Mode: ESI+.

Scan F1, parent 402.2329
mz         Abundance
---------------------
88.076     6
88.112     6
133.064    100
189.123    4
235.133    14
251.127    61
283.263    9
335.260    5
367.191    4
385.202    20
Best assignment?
Formula candidates: C20H36NO5S+ (67% of fragment height). If right, neutral C20H35NO5S, [M+H]+. Under C20H36NO5S+: assigned ions: 385.202 C20H33O5S+, 367.191 C20H31O4S+, 283.263 C18H35O2+, 251.127 C14H19O4+, 235.133 C14H19O3+, 133.064 C9H9O+, 88.112 C5H14N+, 88.076 C4H10NO+. Neutral losses: NH3 to 385.202. RT 61 s.

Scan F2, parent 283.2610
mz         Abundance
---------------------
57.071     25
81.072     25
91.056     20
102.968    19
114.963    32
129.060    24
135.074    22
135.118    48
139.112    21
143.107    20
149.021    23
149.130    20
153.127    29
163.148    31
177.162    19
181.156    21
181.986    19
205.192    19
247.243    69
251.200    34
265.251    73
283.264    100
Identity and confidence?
Neutral losses: H2O to 265.251. RT 60 s.

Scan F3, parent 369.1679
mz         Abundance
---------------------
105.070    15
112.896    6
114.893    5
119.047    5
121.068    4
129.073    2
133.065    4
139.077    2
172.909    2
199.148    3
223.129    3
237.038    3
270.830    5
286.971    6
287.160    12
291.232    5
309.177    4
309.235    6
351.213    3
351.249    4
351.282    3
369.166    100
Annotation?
Best ion formula, uncertain: C20H26NaO5+. This scan alone may not settle the call. RT 33 s.

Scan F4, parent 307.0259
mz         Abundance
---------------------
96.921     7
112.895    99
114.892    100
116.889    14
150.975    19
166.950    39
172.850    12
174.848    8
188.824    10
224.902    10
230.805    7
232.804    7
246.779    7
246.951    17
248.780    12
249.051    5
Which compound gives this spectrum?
Likely inorganic or metal-containing ion. Estimated probability 0.80. RT 23 s.

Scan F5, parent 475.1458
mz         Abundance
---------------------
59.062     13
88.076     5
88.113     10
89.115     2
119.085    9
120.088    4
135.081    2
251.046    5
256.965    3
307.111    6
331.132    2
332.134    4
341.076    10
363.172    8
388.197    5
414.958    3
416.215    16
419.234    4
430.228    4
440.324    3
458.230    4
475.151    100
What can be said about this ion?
Fragments with one fitting formula: 88.113 C5H14N+, 88.076 C4H10NO+. RT 49 s.

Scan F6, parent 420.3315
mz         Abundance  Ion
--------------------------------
89.060     6
95.084     5          C7H11+
119.084    7
121.101    9          C9H13+
133.086    10
135.116    48         C10H15+
149.129    8
151.094    20
153.126    9          C10H17O+
191.178    51         C14H23+
195.122    100        C8H19O5+
209.191    5          C14H25O+
313.004    8
325.043    5
338.965    6
341.269    5          C20H37O4+ (C2H9NO2 lost)
342.181    24
360.192    16
385.298    25
385.348    5
403.308    18
420.334    87         C22H46NO6+ precursor
What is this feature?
Likely formula C22H42O6 ([M+NH4]+, ion C22H46NO6+). Estimated probability 0.80. RT 53 s.

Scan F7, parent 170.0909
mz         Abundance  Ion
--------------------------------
56.050     4          C3H6N+
56.056     5
65.045     4
68.051     5          C4H6N+
81.045     6          C4H5N2+ (C3H7NO2 lost)
83.060     17         C4H7N2+ (C3H5NO2 lost)
93.056     6
95.060     5          C5H7N2+ (C2H5NO2 lost)
96.069     13
97.076     4          C5H9N2+ (C2H3NO2 lost)
109.075    17         C6H9N2+ (CH3NO2 lost)
124.086    95         C6H10N3+ (CH2O2 lost)
126.101    5
170.092    100        C7H12N3O2+ precursor
Best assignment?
Likely formula C7H11N3O2 ([M+H]+, ion C7H12N3O2+). Estimated probability 0.87. RT 32 s.
Ranked candidates for C7H11N3O2 [M+H]+: 1-Methyl-L-histidine, Cn1cnc(CC(N)C(=O)O)c1, p=31% | 3-methylhistidine, Cn1cncc1CC(N)C(=O)O, p=5% | alpha-Methylhistidine, CC(N)(Cc1cnc[nH]1)C(=O)O, p=3% | something else, p=61%

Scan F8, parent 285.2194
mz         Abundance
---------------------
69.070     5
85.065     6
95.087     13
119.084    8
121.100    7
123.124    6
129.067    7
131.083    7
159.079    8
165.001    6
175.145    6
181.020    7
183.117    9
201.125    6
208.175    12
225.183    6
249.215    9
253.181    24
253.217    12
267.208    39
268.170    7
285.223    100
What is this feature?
Neutral losses: H2O to 267.208. Fragments with one fitting formula: 69.070 C5H9+. RT 55 s.

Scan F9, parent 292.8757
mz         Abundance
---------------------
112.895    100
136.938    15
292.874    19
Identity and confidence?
Likely salt cluster ion: C2H6O6ClPNaK2+. Estimated probability 0.95. RT 30 s.

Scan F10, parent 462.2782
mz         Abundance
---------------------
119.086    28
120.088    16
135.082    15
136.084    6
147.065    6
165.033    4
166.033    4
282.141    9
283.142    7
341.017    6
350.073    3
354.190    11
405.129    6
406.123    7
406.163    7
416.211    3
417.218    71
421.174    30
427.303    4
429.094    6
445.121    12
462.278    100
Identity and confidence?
Neutral losses: C2H7N to 417.218. Fragments with one fitting formula: 119.086 C9H11+. RT 51 s.

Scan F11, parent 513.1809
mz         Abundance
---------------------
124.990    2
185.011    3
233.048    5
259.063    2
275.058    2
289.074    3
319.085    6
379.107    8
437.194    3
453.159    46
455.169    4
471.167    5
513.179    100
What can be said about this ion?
Formula candidates: C24H33O10S+ (96% of fragment height). Neutral losses: C2H2O to 471.167, C2H4O2 to 453.159. RT 46 s.

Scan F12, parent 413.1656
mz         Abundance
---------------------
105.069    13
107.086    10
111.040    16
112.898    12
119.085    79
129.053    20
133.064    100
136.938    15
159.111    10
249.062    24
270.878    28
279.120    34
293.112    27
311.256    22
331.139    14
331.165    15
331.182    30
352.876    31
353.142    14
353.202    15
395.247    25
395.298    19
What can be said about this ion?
Neutral losses: C2H4O2 to 353.142. Fragments with one fitting formula: 107.086 C8H11+. RT 34 s.

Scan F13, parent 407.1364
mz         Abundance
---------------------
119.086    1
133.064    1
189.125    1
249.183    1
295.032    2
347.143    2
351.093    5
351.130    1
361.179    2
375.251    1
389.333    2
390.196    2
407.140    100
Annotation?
Best ion formula, uncertain: C21H24KN2O4+. This ion alone may not settle the call. RT 50 s.

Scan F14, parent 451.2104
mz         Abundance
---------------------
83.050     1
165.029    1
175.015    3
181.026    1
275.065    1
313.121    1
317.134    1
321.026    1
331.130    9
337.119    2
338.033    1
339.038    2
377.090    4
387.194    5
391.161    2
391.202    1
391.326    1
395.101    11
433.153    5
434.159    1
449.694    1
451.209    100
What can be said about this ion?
Best ion formula, uncertain: C25H32NaO6+. This ion alone may not settle the call. RT 51 s.

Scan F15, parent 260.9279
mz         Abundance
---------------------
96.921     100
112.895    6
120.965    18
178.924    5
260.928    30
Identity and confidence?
Likely inorganic or metal-containing ion. Estimated probability 0.80. RT 24 s.

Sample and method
Organism: Ovis aries
Dose: medium
Material: plasma
Treatment: gestational BPA
Study: Metabolomics Workbench ST000686 - GNPS - Lipodomics and Gestational bisphenol A (BPA) exposure
MassIVE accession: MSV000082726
